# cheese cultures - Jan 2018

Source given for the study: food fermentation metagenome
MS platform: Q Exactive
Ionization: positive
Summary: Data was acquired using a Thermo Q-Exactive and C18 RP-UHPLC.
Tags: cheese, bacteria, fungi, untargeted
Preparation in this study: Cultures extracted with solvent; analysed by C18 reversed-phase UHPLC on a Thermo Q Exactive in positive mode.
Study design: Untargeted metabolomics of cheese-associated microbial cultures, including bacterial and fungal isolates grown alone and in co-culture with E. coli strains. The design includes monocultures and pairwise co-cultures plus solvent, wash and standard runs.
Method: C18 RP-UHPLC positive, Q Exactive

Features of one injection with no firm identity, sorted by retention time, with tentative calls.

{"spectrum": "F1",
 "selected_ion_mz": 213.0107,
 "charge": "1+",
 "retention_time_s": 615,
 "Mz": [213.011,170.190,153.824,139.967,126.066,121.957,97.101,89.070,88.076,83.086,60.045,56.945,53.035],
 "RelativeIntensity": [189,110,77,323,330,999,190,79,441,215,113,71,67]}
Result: Unknown.

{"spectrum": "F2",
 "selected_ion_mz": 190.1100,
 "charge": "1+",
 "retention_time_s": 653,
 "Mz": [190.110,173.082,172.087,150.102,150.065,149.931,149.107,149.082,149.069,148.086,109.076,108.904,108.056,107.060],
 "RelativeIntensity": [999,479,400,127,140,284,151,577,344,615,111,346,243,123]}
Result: Unassigned.

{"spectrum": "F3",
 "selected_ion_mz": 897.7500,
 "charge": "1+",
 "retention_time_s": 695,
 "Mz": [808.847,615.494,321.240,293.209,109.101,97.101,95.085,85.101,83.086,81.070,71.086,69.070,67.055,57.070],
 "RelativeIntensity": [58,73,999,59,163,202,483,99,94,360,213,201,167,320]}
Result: Tentative composition C55H102NaO7+.
Peak formulas, by exact mass: m/z 321.240 C18H34NaO3+; m/z 293.209 C16H30NaO3+; m/z 109.101 C8H13+; m/z 97.101 C7H13+; m/z 95.085 C7H11+; m/z 85.101 C6H13+; m/z 83.086 C6H11+; m/z 81.070 C6H9+; m/z 71.086 C5H11+; m/z 69.070 C5H9+; m/z 67.055 C5H7+; m/z 57.070 C4H9+

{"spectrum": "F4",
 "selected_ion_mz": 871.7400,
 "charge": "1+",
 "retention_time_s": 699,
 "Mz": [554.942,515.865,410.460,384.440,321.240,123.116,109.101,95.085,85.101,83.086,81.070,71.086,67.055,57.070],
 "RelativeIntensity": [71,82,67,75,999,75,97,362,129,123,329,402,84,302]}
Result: Tentative composition C53H100NaO7+.
Peak formulas, by exact mass: m/z 321.240 C18H34NaO3+; m/z 123.116 C9H15+; m/z 109.101 C8H13+; m/z 95.085 C7H11+; m/z 85.101 C6H13+; m/z 83.086 C6H11+; m/z 81.070 C6H9+; m/z 71.086 C5H11+; m/z 67.055 C5H7+; m/z 57.070 C4H9+

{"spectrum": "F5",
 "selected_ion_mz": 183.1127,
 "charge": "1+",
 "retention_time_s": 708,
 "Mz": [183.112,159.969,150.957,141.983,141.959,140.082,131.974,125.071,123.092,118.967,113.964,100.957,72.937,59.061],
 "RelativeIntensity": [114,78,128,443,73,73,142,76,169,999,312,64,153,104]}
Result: Tentative composition C9H15N2O2+. This spectrum alone may not be enough to confirm it. Much of the strong signal is not assigned to this ion.

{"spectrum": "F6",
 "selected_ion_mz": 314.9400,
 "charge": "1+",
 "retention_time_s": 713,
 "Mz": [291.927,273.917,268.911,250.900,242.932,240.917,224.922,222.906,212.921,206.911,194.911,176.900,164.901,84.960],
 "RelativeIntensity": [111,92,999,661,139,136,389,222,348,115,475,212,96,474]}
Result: Reads as inorganic or metal-containing ion. Confidence 0.80.

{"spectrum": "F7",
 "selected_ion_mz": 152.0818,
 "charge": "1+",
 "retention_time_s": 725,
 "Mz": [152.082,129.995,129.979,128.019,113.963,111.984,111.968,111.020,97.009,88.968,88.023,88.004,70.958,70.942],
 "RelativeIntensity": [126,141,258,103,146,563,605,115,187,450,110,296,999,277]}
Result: Tentative composition C7H10N3O+. This spectrum alone may not be enough to confirm it. Much of the strong signal is not assigned to this ion.
